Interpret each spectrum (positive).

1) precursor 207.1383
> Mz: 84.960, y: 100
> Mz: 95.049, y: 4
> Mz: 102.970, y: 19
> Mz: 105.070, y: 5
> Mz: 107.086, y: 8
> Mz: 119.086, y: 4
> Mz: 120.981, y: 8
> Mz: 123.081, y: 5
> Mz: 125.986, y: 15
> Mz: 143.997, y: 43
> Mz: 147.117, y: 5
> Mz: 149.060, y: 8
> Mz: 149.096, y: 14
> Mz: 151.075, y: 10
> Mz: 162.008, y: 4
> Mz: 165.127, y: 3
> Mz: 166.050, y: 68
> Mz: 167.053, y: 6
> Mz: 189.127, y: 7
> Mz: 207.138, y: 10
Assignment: Composition C13H19O2+; not identified further. A better scan would help confirm this. Some main peaks are unassigned, so the spectrum may be mixed. Elutes at 161 s.

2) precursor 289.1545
> Mz: 84.045, y: 3, label: C4H6NO+
> Mz: 90.978, y: 1
> Mz: 102.055, y: 5, label: C4H8NO2+
> Mz: 107.050, y: 2
> Mz: 121.065, y: 2, label: C8H9O+
> Mz: 121.102, y: 1
> Mz: 131.087, y: 2
> Mz: 138.129, y: 1
> Mz: 145.040, y: 3, label: C8H5N2O+
> Mz: 145.101, y: 2, label: C11H13+
> Mz: 149.096, y: 2, label: C10H13O+
> Mz: 161.071, y: 6, label: C9H9N2O+
> Mz: 163.041, y: 1
> Mz: 163.112, y: 2, label: C11H15O+
> Mz: 173.099, y: 2
> Mz: 174.081, y: 1
> Mz: 184.133, y: 8, label: C10H18NO2+
> Mz: 191.107, y: 8, label: C12H15O2+ (C4H6N2O lost)
> Mz: 198.149, y: 3
> Mz: 208.133, y: 8, label: C12H18NO2+ (C4H3NO lost)
> Mz: 216.160, y: 2
> Mz: 223.133, y: 4, label: C13H19O3+ (C3H2N2 lost)
> Mz: 240.159, y: 15
> Mz: 271.116, y: 1
> Mz: 271.144, y: 37, label: C16H19N2O2+ (H2O lost)
> Mz: 272.151, y: 8, label: C16H20N2O2+•
> Mz: 272.189, y: 3
> Mz: 289.154, y: 100, label: precursor
Assignment: Best ion formula, uncertain: C16H21N2O3+. Elutes at 162 s.

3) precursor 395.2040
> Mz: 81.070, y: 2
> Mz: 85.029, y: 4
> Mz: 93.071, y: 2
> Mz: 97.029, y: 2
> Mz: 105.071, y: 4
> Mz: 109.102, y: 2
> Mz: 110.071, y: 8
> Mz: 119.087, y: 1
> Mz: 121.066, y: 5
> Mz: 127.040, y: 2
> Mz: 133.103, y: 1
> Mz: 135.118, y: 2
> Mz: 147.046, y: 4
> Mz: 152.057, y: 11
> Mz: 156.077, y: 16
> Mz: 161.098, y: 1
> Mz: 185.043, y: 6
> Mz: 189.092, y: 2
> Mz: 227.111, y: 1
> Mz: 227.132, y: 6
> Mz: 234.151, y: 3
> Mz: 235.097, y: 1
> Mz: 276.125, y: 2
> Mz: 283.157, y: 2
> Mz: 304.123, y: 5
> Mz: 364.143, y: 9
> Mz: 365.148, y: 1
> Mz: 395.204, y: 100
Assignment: Composition C19H32NaO7+; not identified further. Another ion of the same compound would help confirm this. Elutes at 163 s.

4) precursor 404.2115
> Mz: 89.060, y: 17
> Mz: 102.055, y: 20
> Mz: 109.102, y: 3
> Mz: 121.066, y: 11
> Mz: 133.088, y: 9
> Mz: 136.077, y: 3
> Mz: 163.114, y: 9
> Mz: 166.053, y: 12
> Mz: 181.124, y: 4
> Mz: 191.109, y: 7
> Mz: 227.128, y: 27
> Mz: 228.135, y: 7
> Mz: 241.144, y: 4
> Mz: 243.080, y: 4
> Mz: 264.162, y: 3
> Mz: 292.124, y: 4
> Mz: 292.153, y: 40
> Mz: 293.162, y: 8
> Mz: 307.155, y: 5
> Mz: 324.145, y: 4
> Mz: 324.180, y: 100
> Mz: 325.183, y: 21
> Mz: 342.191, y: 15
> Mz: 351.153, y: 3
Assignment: Low-mass fragments fit 102.055 C4H8NO2+, 89.060 C4H9O2+. Commonly read as 89.060 (polyethylene glycol unit), though other structures fit. Elutes at 164 s.

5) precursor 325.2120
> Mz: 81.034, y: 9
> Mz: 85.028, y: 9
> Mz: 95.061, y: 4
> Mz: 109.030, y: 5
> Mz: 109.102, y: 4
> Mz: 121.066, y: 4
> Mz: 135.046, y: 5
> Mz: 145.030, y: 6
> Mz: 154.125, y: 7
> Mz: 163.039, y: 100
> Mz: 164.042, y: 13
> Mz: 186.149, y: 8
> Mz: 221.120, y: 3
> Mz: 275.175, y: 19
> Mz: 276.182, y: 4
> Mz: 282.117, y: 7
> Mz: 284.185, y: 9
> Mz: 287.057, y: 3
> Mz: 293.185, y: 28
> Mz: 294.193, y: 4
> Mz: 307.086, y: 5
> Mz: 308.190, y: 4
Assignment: Precursor loses CH4O to 293.185. Low-mass fragments fit 85.028 C4H5O2+, 81.034 C5H5O+. Elutes at 163 s.

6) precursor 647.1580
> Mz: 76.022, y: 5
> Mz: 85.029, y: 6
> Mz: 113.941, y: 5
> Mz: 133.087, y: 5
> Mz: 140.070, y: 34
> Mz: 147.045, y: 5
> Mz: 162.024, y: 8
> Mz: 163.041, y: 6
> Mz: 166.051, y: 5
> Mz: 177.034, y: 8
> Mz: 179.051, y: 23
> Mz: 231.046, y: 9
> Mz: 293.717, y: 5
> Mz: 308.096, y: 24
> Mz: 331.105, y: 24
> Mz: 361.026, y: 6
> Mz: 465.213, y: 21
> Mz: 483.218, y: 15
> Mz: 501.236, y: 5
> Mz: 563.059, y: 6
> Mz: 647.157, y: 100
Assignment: Composition C28H32NaO16+; not identified further. A better scan would help confirm this. Elutes at 162 s.

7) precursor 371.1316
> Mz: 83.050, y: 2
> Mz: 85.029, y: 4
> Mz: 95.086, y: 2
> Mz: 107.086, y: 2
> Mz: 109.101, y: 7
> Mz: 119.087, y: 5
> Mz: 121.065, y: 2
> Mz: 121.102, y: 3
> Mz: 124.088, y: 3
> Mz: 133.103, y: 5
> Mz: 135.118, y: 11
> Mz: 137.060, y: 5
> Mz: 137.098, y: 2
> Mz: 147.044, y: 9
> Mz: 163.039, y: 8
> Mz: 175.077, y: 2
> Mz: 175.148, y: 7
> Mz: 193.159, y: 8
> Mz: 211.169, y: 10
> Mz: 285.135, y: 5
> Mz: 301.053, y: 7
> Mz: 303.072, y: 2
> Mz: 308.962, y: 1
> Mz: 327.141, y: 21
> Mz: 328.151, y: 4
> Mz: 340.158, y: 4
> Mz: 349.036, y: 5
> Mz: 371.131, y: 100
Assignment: Precursor loses CO2 to 327.141. Low-mass fragments fit 121.065 C8H9O+, 109.101 C8H13+, 107.086 C8H11+, 95.086 C7H11+, 83.050 C5H7O+. Elutes at 162 s.

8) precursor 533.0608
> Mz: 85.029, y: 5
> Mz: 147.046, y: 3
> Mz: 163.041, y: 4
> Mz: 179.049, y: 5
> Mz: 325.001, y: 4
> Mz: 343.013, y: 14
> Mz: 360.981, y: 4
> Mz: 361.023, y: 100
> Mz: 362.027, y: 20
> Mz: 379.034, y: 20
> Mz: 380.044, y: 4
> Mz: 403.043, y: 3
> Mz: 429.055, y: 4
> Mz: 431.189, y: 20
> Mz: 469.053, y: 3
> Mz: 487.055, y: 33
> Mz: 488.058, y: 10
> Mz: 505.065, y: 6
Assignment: Precursor loses CH2O2 to 487.055. Low-mass fragments fit 85.029 C4H5O2+. Elutes at 164 s.

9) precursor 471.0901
> Mz: 85.028, y: 1, label: C4H5O2+
> Mz: 130.050, y: 1
> Mz: 185.042, y: 14, label: C6H10NaO5+
> Mz: 308.028, y: 14, label: C15H9NaO6+•
> Mz: 309.036, y: 26, label: C15H10NaO6+
> Mz: 310.039, y: 5
> Mz: 471.090, y: 100, label: precursor
Assignment: [M+Na]+ of C21H20O11; probably Kaempferol-3-O-glucoside, O=c1c(OC2OC(CO)C(O)C(O)C2O)c(-c2ccc(O)cc2)oc2cc(O)cc(O)c12 or a near isomer. Likely class: Flavonoids. Elutes at 164 s.
Possible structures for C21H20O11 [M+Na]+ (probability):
  Kaempferol-3-O-glucoside, O=c1c(OC2OC(CO)C(O)C(O)C2O)c(-c2ccc(O)cc2)oc2cc(O)cc(O)c12 (0.82)
  kaempferol 3-O-glucofuranoside, O=c1c(OC2OC(C(O)CO)C(O)C2O)c(-c2ccc(O)cc2)oc2cc(O)cc(O)c12 (0.04)
  none of these (0.14)

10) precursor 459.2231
> Mz: 81.071, y: 5, label: C6H9+
> Mz: 85.028, y: 8, label: C4H5O2+
> Mz: 89.061, y: 4
> Mz: 95.086, y: 7, label: C7H11+
> Mz: 105.019, y: 3
> Mz: 105.071, y: 4
> Mz: 107.087, y: 4
> Mz: 119.086, y: 24, label: C9H11+
> Mz: 127.041, y: 4
> Mz: 133.101, y: 34, label: C10H13+
> Mz: 134.104, y: 4
> Mz: 135.117, y: 6, label: C10H15+
> Mz: 163.041, y: 3
> Mz: 175.148, y: 100, label: C13H19+
> Mz: 176.152, y: 18
> Mz: 193.162, y: 6
> Mz: 219.021, y: 4
> Mz: 237.029, y: 5
> Mz: 297.167, y: 6
> Mz: 311.157, y: 4
> Mz: 413.185, y: 20
> Mz: 414.189, y: 4
> Mz: 431.204, y: 7
> Mz: 447.356, y: 3
> Mz: 459.227, y: 6, label: precursor
Assignment: Likely formula C22H34O10 ([M+H]+, ion C22H35O10+). Elutes at 166 s.

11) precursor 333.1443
> Mz: 121.066, y: 4
> Mz: 137.023, y: 32, label: C7H5O3+
> Mz: 137.060, y: 10, label: C8H9O2+
> Mz: 149.071, y: 18, label: C8H9N2O+
> Mz: 164.071, y: 7, label: C9H10NO2+
> Mz: 166.086, y: 6, label: C9H12NO2+
> Mz: 167.070, y: 10, label: C9H11O3+
> Mz: 196.100, y: 5
> Mz: 212.110, y: 4
> Mz: 227.118, y: 10, label: C14H15N2O+
> Mz: 240.094, y: 5
> Mz: 241.101, y: 17
> Mz: 254.215, y: 6
> Mz: 255.077, y: 3
> Mz: 255.088, y: 5
> Mz: 255.113, y: 100, label: C15H15N2O2+ (C2H6O3 lost)
> Mz: 256.116, y: 22
> Mz: 257.128, y: 7, label: C15H17N2O2+ (C2H4O3 lost)
> Mz: 272.222, y: 8
> Mz: 273.123, y: 7, label: C15H17N2O3+ (C2H4O2 lost)
> Mz: 273.229, y: 3
> Mz: 283.107, y: 25, label: C16H15N2O3+ (CH6O2 lost)
> Mz: 285.123, y: 8, label: C16H17N2O3+ (CH4O2 lost)
> Mz: 289.150, y: 4
> Mz: 301.118, y: 31, label: C16H17N2O4+ (CH4O lost)
> Mz: 301.154, y: 4
> Mz: 302.122, y: 7
> Mz: 315.139, y: 12
Assignment: Likely formula C17H20N2O5 ([M+H]+, ion C17H21N2O5+). Elutes at 165 s.

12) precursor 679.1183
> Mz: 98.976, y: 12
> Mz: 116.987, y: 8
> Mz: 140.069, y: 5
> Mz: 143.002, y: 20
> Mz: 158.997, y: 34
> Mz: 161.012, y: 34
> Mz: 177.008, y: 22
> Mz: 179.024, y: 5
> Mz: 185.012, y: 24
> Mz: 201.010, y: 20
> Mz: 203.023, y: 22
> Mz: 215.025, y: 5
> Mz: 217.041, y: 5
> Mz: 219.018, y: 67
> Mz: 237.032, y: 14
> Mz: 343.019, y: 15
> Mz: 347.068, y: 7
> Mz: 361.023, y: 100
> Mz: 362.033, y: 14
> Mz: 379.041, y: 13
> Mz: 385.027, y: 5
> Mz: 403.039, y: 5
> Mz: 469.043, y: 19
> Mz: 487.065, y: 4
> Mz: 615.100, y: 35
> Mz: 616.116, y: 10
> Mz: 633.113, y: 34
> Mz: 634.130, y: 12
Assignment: Precursor loses CH2O2 to 633.113, CH2O2 + H2O to 615.100. Formula candidates: C26H33O17P2+ (score 0.20, explains 100%). Elutes at 160 s.

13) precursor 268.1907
> Mz: 79.054, y: 3, label: C6H7+
> Mz: 80.050, y: 2, label: C5H6N+
> Mz: 81.070, y: 5, label: C6H9+
> Mz: 82.066, y: 1, label: C5H8N+
> Mz: 91.054, y: 2, label: C7H7+
> Mz: 93.070, y: 3, label: C7H9+
> Mz: 94.066, y: 3, label: C6H8N+
> Mz: 95.086, y: 3, label: C7H11+
> Mz: 105.034, y: 2, label: C7H5O+
> Mz: 105.071, y: 2
> Mz: 107.085, y: 2, label: C8H11+
> Mz: 108.081, y: 3, label: C7H10N+
> Mz: 109.102, y: 1
> Mz: 119.087, y: 1
> Mz: 121.066, y: 2
> Mz: 126.091, y: 7, label: C7H12NO+
> Mz: 138.093, y: 1
> Mz: 145.103, y: 1
> Mz: 147.119, y: 2
> Mz: 220.174, y: 1
> Mz: 227.059, y: 5
> Mz: 232.170, y: 2, label: C15H22NO+ (2 H2O lost)
> Mz: 238.184, y: 1
> Mz: 245.070, y: 10
> Mz: 246.077, y: 1
> Mz: 250.180, y: 5, label: C15H24NO2+ (H2O lost)
> Mz: 263.080, y: 4
> Mz: 268.191, y: 100, label: precursor
Assignment: Composition C15H26NO3+; not identified further. Elutes at 165 s.

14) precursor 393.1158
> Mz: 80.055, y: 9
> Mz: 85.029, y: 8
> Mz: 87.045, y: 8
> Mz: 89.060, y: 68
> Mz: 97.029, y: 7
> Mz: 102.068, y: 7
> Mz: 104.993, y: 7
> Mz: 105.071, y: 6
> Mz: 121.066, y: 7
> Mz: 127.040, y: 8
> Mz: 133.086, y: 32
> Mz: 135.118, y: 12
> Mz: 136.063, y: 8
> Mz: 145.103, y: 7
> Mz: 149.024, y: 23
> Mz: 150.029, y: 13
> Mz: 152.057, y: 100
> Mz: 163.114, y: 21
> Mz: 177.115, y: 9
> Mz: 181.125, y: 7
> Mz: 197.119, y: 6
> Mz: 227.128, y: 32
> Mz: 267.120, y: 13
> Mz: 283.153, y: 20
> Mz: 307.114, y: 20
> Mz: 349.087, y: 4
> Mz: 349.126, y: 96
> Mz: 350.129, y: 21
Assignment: Precursor loses CO2 to 349.126, C3H2O3 to 307.114. Low-mass fragments fit 133.086 C6H13O3+, 105.071 C8H9+, 97.029 C5H5O2+, 89.060 C4H9O2+, 87.045 C4H7O2+, 85.029 C4H5O2+. Commonly read as 133.086 (polyethylene glycol unit), 89.060 (polyethylene glycol unit), though other structures fit. Elutes at 160 s.

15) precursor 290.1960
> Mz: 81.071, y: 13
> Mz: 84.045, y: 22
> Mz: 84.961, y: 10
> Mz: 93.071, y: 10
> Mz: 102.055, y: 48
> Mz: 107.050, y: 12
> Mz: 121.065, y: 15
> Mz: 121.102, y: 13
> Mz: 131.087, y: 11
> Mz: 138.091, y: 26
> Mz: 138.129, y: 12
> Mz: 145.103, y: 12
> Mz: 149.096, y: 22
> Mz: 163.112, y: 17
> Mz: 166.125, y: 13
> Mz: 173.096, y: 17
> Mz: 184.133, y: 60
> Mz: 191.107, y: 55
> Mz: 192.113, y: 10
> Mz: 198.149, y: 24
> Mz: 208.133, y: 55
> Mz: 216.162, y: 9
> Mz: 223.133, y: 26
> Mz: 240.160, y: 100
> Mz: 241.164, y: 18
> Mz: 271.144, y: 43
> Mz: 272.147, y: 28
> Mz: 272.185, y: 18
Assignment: Precursor loses H2O to 272.185. Formula candidates: C14H28NO5+ (score 0.87, explains 75%). The first would be C14H27NO5 as [M+H]+. If C14H28NO5+: fragment formulas: 272.185 C14H26NO4+, 240.160 C13H22NO3+, 223.133 C13H19O3+, 208.133 C12H18NO2+, 198.149 C11H20NO2+, 191.107 C12H15O2+, 184.133 C10H18NO2+, 173.096 C12H13O+, 163.112 C11H15O+, 149.096 C10H13O+, 138.091 C8H12NO+, 121.065 C8H9O+, 102.055 C4H8NO2+, 93.071 C7H9+, 84.045 C4H6NO+, 81.071 C6H9+. Elutes at 163 s.

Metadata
Organism or sample type: Zea mays with Bacillus subtilis
Mass spectrometer: Q-Exactive
Study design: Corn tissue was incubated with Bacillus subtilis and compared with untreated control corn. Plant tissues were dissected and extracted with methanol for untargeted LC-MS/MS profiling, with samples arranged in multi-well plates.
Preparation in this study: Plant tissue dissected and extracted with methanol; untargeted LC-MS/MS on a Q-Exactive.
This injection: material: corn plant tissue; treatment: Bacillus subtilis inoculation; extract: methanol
Project: Corn-Bacillus Interaction V
Repository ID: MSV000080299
